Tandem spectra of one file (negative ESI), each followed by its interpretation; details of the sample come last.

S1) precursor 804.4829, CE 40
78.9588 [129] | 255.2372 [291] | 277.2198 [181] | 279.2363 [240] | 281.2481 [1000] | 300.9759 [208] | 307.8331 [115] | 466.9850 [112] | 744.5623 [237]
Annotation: Ion formula probably C42H72NNaO10P-. Another ion of the same compound would help confirm this. The spectrum may be mixed. RT = 523 s

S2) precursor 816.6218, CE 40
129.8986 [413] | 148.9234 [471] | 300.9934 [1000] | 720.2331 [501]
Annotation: Ion formula probably C45H86NO11-. Another ion of the same compound would help confirm this. Some main peaks are unassigned, so the spectrum may be mixed. RT = 523 s

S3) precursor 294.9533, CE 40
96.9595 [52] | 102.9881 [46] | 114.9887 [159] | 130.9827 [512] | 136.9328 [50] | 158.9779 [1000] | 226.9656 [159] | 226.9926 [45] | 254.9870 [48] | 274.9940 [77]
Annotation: Likely inorganic or metal-containing ion. The spectrum may be mixed. RT = 524 s

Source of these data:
Organism: Triticum aestivum
Instrument: Thermo Q Exactive HF-X Orbitrap
Preparation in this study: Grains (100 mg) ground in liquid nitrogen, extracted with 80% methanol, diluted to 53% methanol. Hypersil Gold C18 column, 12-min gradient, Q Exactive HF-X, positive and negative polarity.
Strain: Zhengmai 7698
Method: negative polarity, C18
Extract: 80% methanol
Material: grain
Sample metadata: cultivar: ZM7698
Project: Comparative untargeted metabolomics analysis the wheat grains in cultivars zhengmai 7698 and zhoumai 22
